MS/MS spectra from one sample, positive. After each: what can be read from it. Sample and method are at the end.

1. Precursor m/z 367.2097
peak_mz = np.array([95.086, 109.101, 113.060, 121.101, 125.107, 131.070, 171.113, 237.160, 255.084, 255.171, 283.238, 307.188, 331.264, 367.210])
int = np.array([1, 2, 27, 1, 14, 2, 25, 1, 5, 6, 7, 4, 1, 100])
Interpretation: Tentative composition C18H32NaO6+. This scan alone may not settle the call. RT 10.5 min.

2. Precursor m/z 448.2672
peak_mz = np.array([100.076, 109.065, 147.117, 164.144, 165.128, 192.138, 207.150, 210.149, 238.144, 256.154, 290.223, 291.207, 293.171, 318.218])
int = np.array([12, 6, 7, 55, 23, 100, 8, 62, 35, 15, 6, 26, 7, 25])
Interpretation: Small ions: 165.128 C11H17O+, 164.144 C11H18N+, 147.117 C11H15+, 109.065 C7H9O+, 100.076 C5H10NO+. RT 10.8 min.

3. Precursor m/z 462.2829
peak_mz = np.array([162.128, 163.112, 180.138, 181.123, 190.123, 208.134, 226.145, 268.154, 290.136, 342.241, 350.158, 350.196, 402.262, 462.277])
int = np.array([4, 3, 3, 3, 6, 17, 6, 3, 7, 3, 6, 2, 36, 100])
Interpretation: Neutral losses: C2H4O2 to 402.262. Small ions: 163.112 C11H15O+, 162.128 C11H16N+. Formula candidates: C24H41NNaO6+ (93% of fragment height). RT 10.9 min.

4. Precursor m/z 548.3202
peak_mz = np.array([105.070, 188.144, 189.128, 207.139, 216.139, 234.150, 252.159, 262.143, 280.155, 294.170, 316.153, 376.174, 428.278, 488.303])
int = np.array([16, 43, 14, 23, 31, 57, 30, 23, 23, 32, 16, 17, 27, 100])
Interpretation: Small ions: 105.070 C8H9+. RT 10.9 min.

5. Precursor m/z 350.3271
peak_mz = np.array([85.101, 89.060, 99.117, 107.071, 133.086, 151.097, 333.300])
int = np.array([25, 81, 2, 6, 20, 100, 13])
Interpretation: Tentatively 2-[2-(2-tridecoxyethoxy)ethoxy]ethanol, CCCCCCCCCCCCCOCCOCCOCCO or a related isomer (C19H40O4, [M+NH4]+). Class: Organooxygen compounds. Estimated probability 0.57. RT 11.0 min.
Chance of each structure for C19H40O4 [M+NH4]+: 2-[2-(2-tridecoxyethoxy)ethoxy]ethanol, CCCCCCCCCCCCCOCCOCCOCCO: 0.57 | none of these: 0.43
Fragment ions: 333.300 = C19H41O4+ (NH3 lost) | 151.097 = C6H15O4+ | 107.071 = C4H11O3+ | 85.101 = C6H13+

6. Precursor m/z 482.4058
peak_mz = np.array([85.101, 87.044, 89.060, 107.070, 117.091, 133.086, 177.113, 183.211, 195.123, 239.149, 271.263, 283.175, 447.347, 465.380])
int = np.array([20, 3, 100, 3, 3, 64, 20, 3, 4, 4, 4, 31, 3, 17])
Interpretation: Likely formula C25H52O7 ([M+NH4]+, ion C25H56NO7+). Class: Organooxygen compounds. Estimated probability 0.86. RT 11.0 min.
Chance of each structure for C25H52O7 [M+NH4]+: CCCCCCCCCCCCCOCCOCCOCCOCCOCCOCCO: 0.27 | CCCCCCCCCCCC(C)OCCOCCOCCOCCOCCOCCO (in silico): 0.08 | none of these: 0.65
Fragment ions: 465.380 = C25H53O7+ (NH3 lost) | 283.175 = C12H27O7+ | 85.101 = C6H13+

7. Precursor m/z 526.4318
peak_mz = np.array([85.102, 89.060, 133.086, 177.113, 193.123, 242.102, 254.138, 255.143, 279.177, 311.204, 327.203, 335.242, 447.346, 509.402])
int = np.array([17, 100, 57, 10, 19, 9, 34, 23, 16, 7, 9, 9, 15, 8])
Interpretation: Tentative composition C27H60NO8+. Estimated probability 0.61. RT 11.1 min.
Fragment ions: 193.123 = C12H17O2+ | 85.102 = C6H13+

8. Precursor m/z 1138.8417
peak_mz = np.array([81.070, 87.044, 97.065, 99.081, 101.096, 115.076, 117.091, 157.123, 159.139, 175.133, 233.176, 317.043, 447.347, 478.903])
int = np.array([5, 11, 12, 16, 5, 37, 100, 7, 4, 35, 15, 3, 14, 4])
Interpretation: [M+NH4]+ of C57H116O20; best candidate, uncertain: CC(O)COC(C)COC(C)COC(C)COC(C)COC(C)COC(C)COC(C)COC(C)COC(C)COC(C)COC(C)COC(C)COC(C)COC(C)COC(C)COC(C)COC(C)COC(C)CO. Estimated probability 0.62. RT 11.3 min.
Chance of each structure for C57H116O20 [M+NH4]+: CC(O)COC(C)COC(C)COC(C)COC(C)COC(C)COC(C)COC(C)COC(C)COC(C)COC(C)COC(C)COC(C)COC(C)COC(C)COC(C)COC(C)COC(C)COC(C)CO: 0.62 | none of these: 0.38
Fragment ions: 447.347 = C28H47O4+ | 233.176 = C12H25O4+ | 175.133 = C9H19O3+ | 157.123 = C9H17O2+ | 117.091 = C6H13O2+ | 115.076 = C6H11O2+ | 101.096 = C6H13O+ | 99.081 = C6H11O+ | 97.065 = C6H9O+ | 87.044 = C4H7O2+ | 81.070 = C6H9+

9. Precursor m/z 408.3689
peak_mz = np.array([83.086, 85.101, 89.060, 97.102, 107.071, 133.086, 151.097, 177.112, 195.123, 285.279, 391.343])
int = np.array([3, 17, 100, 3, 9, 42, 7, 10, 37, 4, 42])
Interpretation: Tentatively 2-[2-[2-(2-tetradecoxyethoxy)ethoxy]ethoxy]ethanol, CCCCCCCCCCCCCCOCCOCCOCCOCCO or a related isomer (C22H46O5, [M+NH4]+). Estimated probability 0.69. RT 11.4 min.
Chance of each structure for C22H46O5 [M+NH4]+: 2-[2-[2-(2-tetradecoxyethoxy)ethoxy]ethoxy]ethanol, CCCCCCCCCCCCCCOCCOCCOCCOCCO: 0.69 | none of these: 0.31
Fragment ions: 391.343 = C22H47O5+ (NH3 lost) | 195.123 = C8H19O5+ | 151.097 = C6H15O4+ | 107.071 = C4H11O3+ | 85.101 = C6H13+

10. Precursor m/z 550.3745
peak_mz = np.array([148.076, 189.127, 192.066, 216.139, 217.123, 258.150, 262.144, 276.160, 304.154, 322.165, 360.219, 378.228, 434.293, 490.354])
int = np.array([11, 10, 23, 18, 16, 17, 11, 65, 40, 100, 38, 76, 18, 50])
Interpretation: Tentative composition C31H52NO7+. Estimated probability 0.82. RT 11.5 min.
Fragment ions: 490.354 = C29H48NO5+ (C2H4O2 lost) | 378.228 = C21H32NO5+ | 360.219 = C21H30NO4+ | 322.165 = C17H24NO5+ | 304.154 = C17H22NO4+ | 276.160 = C16H22NO3+ | 262.144 = C15H20NO3+ | 258.150 = C16H20NO2+ | 217.123 = C14H17O2+ | 216.139 = C14H18NO+ | 192.066 = C10H10NO3+ | 189.127 = C13H17O+ | 148.076 = C9H10NO+

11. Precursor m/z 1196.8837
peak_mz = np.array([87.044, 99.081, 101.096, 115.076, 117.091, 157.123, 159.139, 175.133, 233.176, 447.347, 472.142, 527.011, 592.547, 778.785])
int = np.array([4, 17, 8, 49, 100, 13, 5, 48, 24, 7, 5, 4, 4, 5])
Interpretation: [M+NH4]+ of C60H122O21; best candidate, uncertain: CC(O)COC(C)COC(C)COC(C)COC(C)COC(C)COC(C)COC(C)COC(C)COC(C)COC(C)COC(C)COC(C)COC(C)COC(C)COC(C)COC(C)COC(C)COC(C)COC(C)CO. Estimated probability 0.65. RT 11.5 min.
Chance of each structure for C60H122O21 [M+NH4]+: CC(O)COC(C)COC(C)COC(C)COC(C)COC(C)COC(C)COC(C)COC(C)COC(C)COC(C)COC(C)COC(C)COC(C)COC(C)COC(C)COC(C)COC(C)COC(C)COC(C)CO: 0.65 | none of these: 0.35
Fragment ions: 447.347 = C28H47O4+ | 233.176 = C12H25O4+ | 175.133 = C9H19O3+ | 159.139 = C9H19O2+ | 157.123 = C9H17O2+ | 117.091 = C6H13O2+ | 115.076 = C6H11O2+ | 101.096 = C6H13O+ | 99.081 = C6H11O+ | 87.044 = C4H7O2+

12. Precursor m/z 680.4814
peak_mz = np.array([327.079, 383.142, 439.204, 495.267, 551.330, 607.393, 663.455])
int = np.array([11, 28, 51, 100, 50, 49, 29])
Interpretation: Likely Tris(2,4-di-tert-butylphenyl)phosphate, CC(C)(C)c1ccc(OP(=O)(Oc2ccc(C(C)(C)C)cc2C(C)(C)C)Oc2ccc(C(C)(C)C)cc2C(C)(C)C)c(C(C)(C)C)c1 (C42H63O4P, [M+NH4]+). Estimated probability 0.84. RT 11.5 min.
Chance of each structure for C42H63O4P [M+NH4]+: Tris(2,4-di-tert-butylphenyl)phosphate, CC(C)(C)c1ccc(OP(=O)(Oc2ccc(C(C)(C)C)cc2C(C)(C)C)Oc2ccc(C(C)(C)C)cc2C(C)(C)C)c(C(C)(C)C)c1: 0.84 | none of these: 0.16
Fragment ions: 663.455 = C42H64O4P+ (NH3 lost) | 607.393 = C38H56O4P+ (C4H11N lost) | 551.330 = C34H48O4P+ | 495.267 = C30H40O4P+ | 439.204 = C26H32O4P+ | 383.142 = C22H24O4P+ | 327.079 = C18H16O4P+

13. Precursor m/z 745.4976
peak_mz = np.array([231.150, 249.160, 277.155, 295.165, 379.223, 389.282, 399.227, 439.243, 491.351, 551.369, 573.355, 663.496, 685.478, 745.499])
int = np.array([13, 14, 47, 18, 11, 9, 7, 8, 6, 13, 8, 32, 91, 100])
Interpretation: Tentative composition C40H70N2NaO9+. Estimated probability 0.72. RT 11.6 min.
Fragment ions: 745.499 = C40H70N2NaO9+ precursor | 685.478 = C38H66N2NaO7+ (C2H4O2 lost) | 663.496 = C38H67N2O7+ (C2H3NaO2 lost) | 491.351 = C31H48NaO3+ | 389.282 = C26H38NaO+ | 379.223 = C20H31N2O5+ | 295.165 = C15H23N2O4+ | 277.155 = C15H21N2O3+ | 249.160 = C14H21N2O2+ | 231.150 = C14H19N2O+

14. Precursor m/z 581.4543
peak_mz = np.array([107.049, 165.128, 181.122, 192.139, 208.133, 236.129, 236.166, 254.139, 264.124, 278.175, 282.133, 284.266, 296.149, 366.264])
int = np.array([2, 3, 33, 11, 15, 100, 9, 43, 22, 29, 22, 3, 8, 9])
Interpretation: Tentative composition C33H61N2O6+. Estimated probability 0.51. RT 11.6 min.
Fragment ions: 366.264 = C21H36NO4+ | 296.149 = C15H22NO5+ | 282.133 = C14H20NO5+ | 278.175 = C16H24NO3+ | 264.124 = C14H18NO4+ | 254.139 = C13H20NO4+ | 236.166 = C14H22NO2+ | 236.129 = C13H18NO3+ | 208.133 = C12H18NO2+ | 192.139 = C12H18NO+ | 181.122 = C11H17O2+

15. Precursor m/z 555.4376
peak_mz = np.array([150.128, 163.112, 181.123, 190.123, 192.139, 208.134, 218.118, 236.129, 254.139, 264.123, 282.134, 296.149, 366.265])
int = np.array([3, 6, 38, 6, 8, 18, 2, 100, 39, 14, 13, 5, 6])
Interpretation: Formula candidates: C31H59N2O6+ (100% of fragment height). Top candidate: [M+NH4]+ of C31H55NO6. If C31H59N2O6+: assigned ions: 366.265 C21H36NO4+, 296.149 C15H22NO5+, 282.134 C14H20NO5+, 264.123 C14H18NO4+, 254.139 C13H20NO4+, 236.129 C13H18NO3+, 208.134 C12H18NO2+, 192.139 C12H18NO+, 190.123 C12H16NO+, 181.123 C11H17O2+, 163.112 C11H15O+. RT 11.6 min.

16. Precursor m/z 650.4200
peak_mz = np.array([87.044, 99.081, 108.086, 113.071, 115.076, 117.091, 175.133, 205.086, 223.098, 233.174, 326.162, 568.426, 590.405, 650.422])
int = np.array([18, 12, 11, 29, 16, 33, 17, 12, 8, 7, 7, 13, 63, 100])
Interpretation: Small ions: 117.091 C6H13O2+, 115.076 C6H11O2+, 113.071 C5H9N2O+, 99.081 C6H11O+, 87.044 C4H7O2+. RT 11.7 min.

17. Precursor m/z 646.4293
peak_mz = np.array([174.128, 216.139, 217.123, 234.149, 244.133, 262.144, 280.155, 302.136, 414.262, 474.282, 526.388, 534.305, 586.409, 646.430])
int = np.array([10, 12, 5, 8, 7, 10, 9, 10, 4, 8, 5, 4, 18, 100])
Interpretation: Likely formula C35H61NO8 ([M+Na]+, ion C35H61NNaO8+). Estimated probability 0.74. RT 11.7 min.
Fragment ions: 646.430 = C35H61NNaO8+ precursor | 586.409 = C33H57NNaO6+ (C2H4O2 lost) | 534.305 = C27H45NNaO8+ | 526.388 = C31H53NNaO4+ | 474.282 = C25H41NNaO6+ | 414.262 = C23H37NNaO4+ | 302.136 = C15H21NNaO4+ | 280.155 = C15H22NO4+ | 262.144 = C15H20NO3+ | 244.133 = C15H18NO2+ | 234.149 = C14H20NO2+ | 217.123 = C14H17O2+ | 216.139 = C14H18NO+ | 174.128 = C12H16N+

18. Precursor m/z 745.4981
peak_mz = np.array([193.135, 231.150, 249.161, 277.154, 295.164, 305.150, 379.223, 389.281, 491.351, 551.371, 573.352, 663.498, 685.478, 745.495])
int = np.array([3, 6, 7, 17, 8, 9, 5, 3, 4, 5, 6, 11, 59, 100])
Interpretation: Tentative composition C40H70N2NaO9+. Estimated probability 0.72. RT 11.7 min.
Fragment ions: 745.495 = C40H70N2NaO9+ precursor | 685.478 = C38H66N2NaO7+ (C2H4O2 lost) | 573.352 = C30H50N2NaO7+ | 491.351 = C31H48NaO3+ | 379.223 = C20H31N2O5+ | 305.150 = C16H21N2O4+ | 295.164 = C13H24N2NaO4+ | 277.154 = C15H21N2O3+ | 249.161 = C14H21N2O2+ | 231.150 = C14H19N2O+ | 193.135 = C11H17N2O+

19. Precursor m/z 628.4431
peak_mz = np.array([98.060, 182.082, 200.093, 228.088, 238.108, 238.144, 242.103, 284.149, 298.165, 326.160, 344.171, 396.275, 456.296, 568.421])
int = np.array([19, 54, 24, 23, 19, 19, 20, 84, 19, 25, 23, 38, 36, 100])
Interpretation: Likely formula C34H61NO9 ([M+H]+, ion C34H62NO9+). This ion alone may not settle the call. Estimated probability 0.75. RT 11.8 min.
Fragment ions: 568.421 = C32H58NO7+ (C2H4O2 lost) | 456.296 = C24H42NO7+ | 396.275 = C22H38NO5+ | 344.171 = C16H26NO7+ | 326.160 = C16H24NO6+ | 298.165 = C15H24NO5+ | 284.149 = C14H22NO5+ | 242.103 = C11H16NO5+ | 238.144 = C13H20NO3+ | 238.108 = C12H16NO4+ | 228.088 = C10H14NO5+ | 200.093 = C9H14NO4+ | 182.082 = C9H12NO3+ | 98.060 = C5H8NO+

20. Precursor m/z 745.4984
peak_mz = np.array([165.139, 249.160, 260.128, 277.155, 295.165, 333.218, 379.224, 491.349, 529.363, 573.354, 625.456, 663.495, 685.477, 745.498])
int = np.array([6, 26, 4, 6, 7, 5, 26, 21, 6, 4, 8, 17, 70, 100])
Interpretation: Likely formula C40H70N2O9 ([M+Na]+, ion C40H70N2NaO9+). Estimated probability 0.71. RT 11.8 min.
Fragment ions: 745.498 = C40H70N2NaO9+ precursor | 685.477 = C38H66N2NaO7+ (C2H4O2 lost) | 663.495 = C38H67N2O7+ (C2H3NaO2 lost) | 625.456 = C36H62N2NaO5+ | 573.354 = C30H50N2NaO7+ | 333.218 = C19H29N2O3+ | 295.165 = C15H23N2O4+ | 277.155 = C15H21N2O3+ | 260.128 = C15H18NO3+ | 249.160 = C14H21N2O2+ | 165.139 = C10H17N2+

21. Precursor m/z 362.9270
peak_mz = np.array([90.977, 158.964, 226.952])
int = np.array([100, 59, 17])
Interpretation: Reads as salt cluster ion (C5H5O10Na6+). Estimated probability 0.94. RT 11.8 min.

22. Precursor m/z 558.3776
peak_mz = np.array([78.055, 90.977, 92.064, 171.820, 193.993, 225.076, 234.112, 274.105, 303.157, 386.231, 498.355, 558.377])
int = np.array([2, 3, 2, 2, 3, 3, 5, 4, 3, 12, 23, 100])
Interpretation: Tentative composition C31H53NNaO6+. Estimated probability 0.51. RT 11.8 min.
Fragment ions: 558.377 = C31H53NNaO6+ precursor | 498.355 = C29H49NNaO4+ (C2H4O2 lost) | 386.231 = C21H33NNaO4+ | 303.157 = C16H24NaO4+ | 274.105 = C13H17NNaO4+ | 234.112 = C13H16NO3+ | 225.076 = C11H13O5+ | 78.055 = C2H8NO2+

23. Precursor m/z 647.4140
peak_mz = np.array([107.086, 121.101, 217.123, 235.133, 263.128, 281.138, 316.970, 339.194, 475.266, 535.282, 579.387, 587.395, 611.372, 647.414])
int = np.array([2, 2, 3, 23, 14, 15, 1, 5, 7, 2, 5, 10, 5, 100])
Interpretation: Tentative composition C35H60NaO9+. Estimated probability 0.76. RT 11.9 min.
Fragment ions: 647.414 = C35H60NaO9+ precursor | 587.395 = C35H55O7+ (H5NaO2 lost) | 579.387 = C31H56NaO8+ (C4H4O lost) | 475.266 = C25H40NaO7+ | 339.194 = C20H28NaO3+ | 281.138 = C15H21O5+ | 263.128 = C15H19O4+ | 235.133 = C14H19O3+ | 217.123 = C14H17O2+ | 121.101 = C9H13+ | 107.086 = C8H11+

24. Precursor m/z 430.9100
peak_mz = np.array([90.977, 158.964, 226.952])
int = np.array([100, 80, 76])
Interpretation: Likely inorganic or metal-containing ion. Estimated probability 0.80. RT 11.9 min.

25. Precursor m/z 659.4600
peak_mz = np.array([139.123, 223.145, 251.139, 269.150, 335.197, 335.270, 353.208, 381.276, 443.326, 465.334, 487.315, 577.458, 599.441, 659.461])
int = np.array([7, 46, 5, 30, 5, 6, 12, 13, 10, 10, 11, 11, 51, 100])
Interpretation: Likely formula C36H64N2O7 ([M+Na]+, ion C36H64N2NaO7+). Estimated probability 0.88. RT 12.0 min.
Fragment ions: 659.461 = C36H64N2NaO7+ precursor | 599.441 = C34H60N2NaO5+ (C2H4O2 lost) | 577.458 = C34H61N2O5+ (C2H3NaO2 lost) | 487.315 = C26H44N2NaO5+ | 443.326 = C25H44N2NaO3+ | 335.270 = C20H35N2O2+ | 335.197 = C18H27N2O4+ | 269.150 = C13H21N2O4+ | 251.139 = C13H19N2O3+ | 223.145 = C12H19N2O2+ | 139.123 = C8H15N2+

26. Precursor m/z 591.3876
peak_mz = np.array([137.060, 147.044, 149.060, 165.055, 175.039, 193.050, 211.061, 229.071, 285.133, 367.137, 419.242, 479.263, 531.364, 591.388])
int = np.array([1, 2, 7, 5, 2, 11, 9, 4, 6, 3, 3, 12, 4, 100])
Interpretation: Tentative composition C32H56NaO8+. Estimated probability 0.68. RT 12.0 min.
Fragment ions: 591.388 = C32H56NaO8+ precursor | 479.263 = C24H40NaO8+ | 419.242 = C22H36NaO6+ | 367.137 = C16H24NaO8+ | 285.133 = C14H21O6+ | 229.071 = C10H13O6+ | 211.061 = C10H11O5+ | 193.050 = C10H9O4+ | 175.039 = C10H7O3+ | 165.055 = C9H9O3+ | 149.060 = C9H9O2+ | 147.044 = C9H7O2+ | 137.060 = C8H9O2+

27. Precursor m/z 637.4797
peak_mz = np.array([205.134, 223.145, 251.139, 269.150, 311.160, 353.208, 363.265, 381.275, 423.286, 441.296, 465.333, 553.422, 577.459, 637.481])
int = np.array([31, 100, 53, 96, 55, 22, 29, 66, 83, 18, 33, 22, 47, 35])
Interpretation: Likely formula C36H64N2O7 ([M+H]+, ion C36H65N2O7+). This ion alone may not settle the call. Estimated probability 0.80. RT 12.1 min.
Fragment ions: 637.481 = C36H65N2O7+ precursor | 577.459 = C34H61N2O5+ (C2H4O2 lost) | 553.422 = C31H57N2O6+ (C5H8O lost) | 465.333 = C26H45N2O5+ | 441.296 = C23H41N2O6+ | 423.286 = C23H39N2O5+ | 381.275 = C21H37N2O4+ | 363.265 = C21H35N2O3+ | 353.208 = C18H29N2O5+ | 311.160 = C15H23N2O5+ | 269.150 = C13H21N2O4+ | 251.139 = C13H19N2O3+ | 223.145 = C12H19N2O2+ | 205.134 = C12H17N2O+

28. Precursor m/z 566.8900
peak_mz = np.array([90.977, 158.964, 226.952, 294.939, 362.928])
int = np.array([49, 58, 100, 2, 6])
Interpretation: Likely inorganic or metal-containing ion. Estimated probability 0.80. RT 12.1 min.

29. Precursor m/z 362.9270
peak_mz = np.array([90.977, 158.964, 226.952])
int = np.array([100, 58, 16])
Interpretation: Reads as salt cluster ion (C5H5O10Na6+). Estimated probability 0.94. RT 12.1 min.

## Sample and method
Organism or sample type: Pseudo-nitzschia multiseries
Mass spectrometer: Q-Exactive
Preparation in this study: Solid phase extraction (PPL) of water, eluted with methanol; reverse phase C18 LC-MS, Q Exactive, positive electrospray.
Extract: filtered (DOM)
Material: culture dissolved organic matter
Study: Pseudonitzschia Metabolomes
Tags: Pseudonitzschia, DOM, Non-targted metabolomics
